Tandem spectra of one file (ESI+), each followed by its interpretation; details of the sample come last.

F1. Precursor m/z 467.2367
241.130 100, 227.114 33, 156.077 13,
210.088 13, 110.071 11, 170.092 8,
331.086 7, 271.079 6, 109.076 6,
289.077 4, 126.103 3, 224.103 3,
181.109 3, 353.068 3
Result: Small ions: 170.092 C7H12N3O2+, 156.077 C6H10N3O2+, 110.071 C5H8N3+, 109.076 C6H9N2+. No confident formula. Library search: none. Eluted at 61 s.

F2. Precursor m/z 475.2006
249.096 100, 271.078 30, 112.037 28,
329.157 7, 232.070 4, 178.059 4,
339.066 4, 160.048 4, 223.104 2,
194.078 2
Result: Tentatively Carnosine, NCCC(=O)NC(Cc1cnc[nH]1)C(=O)O (C9H14N4O3, [2M+Na]+). Likely class: Peptidomimetics. This ion alone may not settle the call. (p = 0.62). Eluted at 62 s.
Peak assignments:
- 178.059 = C6H9N3NaO2+
- 249.096 = C9H14N4NaO3+
- 271.078 = C8H11N6O5+

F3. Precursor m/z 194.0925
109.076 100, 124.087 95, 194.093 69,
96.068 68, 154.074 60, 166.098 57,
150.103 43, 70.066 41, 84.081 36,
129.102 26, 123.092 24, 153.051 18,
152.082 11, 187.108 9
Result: Likely formula C9H11N3O2 ([M+H]+, ion C9H12N3O2+). (p = 0.76). Eluted at 61 s.
Peak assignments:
- 70.066 = C4H8N+ (loss of C5H4N2O2)
- 84.081 = C5H10N+ (loss of C4H2N2O2)
- 109.076 = C6H9N2+ (loss of C3H3NO2)
- 123.092 = C7H11N2+ (loss of C2HNO2)
- 124.087 = C6H10N3+ (loss of C3H2O2)
- 150.103 = C8H12N3+ (loss of CO2)
- 152.082 = C7H10N3O+ (loss of C2H2O)
- 154.074 = C7H10N2O2+•
- 166.098 = C8H12N3O+ (loss of CO)
- 194.093 = precursor
Possible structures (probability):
- C#CNC(Cc1cncn1C)C(=O)O as [M+H]+ (in silico), p=16%
- N-Acetyl-3-methylhistidine, CC(=O)NC(Cc1cncn1C)C(=O)O as [M+H-H2O]+, p=4%
- not listed, p=80%

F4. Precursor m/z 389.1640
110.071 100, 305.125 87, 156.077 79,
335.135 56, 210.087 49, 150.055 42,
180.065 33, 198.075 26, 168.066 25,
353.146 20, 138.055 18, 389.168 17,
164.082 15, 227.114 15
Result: Small ions: 168.066 C8H10NO3+, 156.077 C6H10N3O2+, 138.055 C7H8NO2+, 110.071 C5H8N3+. Possible markers: 110.071 (histidine immonium). No confident formula. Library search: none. Eluted at 65 s.

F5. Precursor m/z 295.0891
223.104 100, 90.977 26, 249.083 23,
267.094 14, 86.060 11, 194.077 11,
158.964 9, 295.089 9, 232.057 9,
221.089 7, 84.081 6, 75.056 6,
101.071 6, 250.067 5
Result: Precursor loses CO to 267.094, CH2O2 to 249.083. Tentative formulas, best first: C8H15N4O8+, score 0.61. The first would be C8H14N4O8 as [M+H]+. Under C8H15N4O8+: main product ions: 267.094 C7H15N4O7+, 250.067 C7H12N3O7+, 249.083 C7H13N4O6+, 232.057 C7H10N3O6+, 223.104 C6H15N4O5+, 221.089 C6H13N4O5+, 194.077 C5H12N3O5+, 101.071 C4H9N2O+, 86.060 C4H8NO+, 84.081 C5H10N+, 75.056 C2H7N2O+. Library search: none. Eluted at 62 s.

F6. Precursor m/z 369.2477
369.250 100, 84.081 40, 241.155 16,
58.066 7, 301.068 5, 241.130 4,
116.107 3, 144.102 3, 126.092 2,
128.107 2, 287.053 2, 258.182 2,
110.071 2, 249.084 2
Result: Small ions: 128.107 C7H14NO+, 126.092 C7H12NO+, 116.107 C6H14NO+, 84.081 C5H10N+, 58.066 C3H8N+. Possible markers: 84.081 (lysine or pipecolate immonium). No confident formula. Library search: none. Eluted at 61 s.

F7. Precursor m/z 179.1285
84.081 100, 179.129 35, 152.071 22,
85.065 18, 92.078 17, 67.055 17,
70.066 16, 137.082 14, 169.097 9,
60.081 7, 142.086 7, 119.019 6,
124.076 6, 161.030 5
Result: Best ion formula, uncertain: C9H15N4+. This spectrum alone may not be enough to confirm it. (p = 0.75). Eluted at 63 s.
Peak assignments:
- 60.081 = C3H10N+ (loss of C6H5N3)
- 67.055 = C5H7+ (loss of C4H8N4)
- 70.066 = C4H8N+ (loss of C5H7N3)
- 84.081 = C5H10N+ (loss of C4H5N3)
- 137.082 = C6H9N4+ (loss of C3H6)
- 179.129 = precursor

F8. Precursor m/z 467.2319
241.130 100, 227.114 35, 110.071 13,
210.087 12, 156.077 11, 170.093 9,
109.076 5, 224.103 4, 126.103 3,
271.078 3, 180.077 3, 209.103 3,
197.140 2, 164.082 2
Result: Small ions: 170.093 C7H12N3O2+, 156.077 C6H10N3O2+, 110.071 C5H8N3+, 109.076 C6H9N2+. Tentative formulas, best first: C22H35N4O5S+, score 0.10. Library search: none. Eluted at 65 s.

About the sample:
Organism or sample type: Bacteroides thetaiotaomicron
Acquired on: Q Exactive
Method: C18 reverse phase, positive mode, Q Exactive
Treatment: Beef extract
Medium: PSB
Strain: VPI-5482
Time: 0 h
Extract: C18 SPE, methanol-water (1:1)
Data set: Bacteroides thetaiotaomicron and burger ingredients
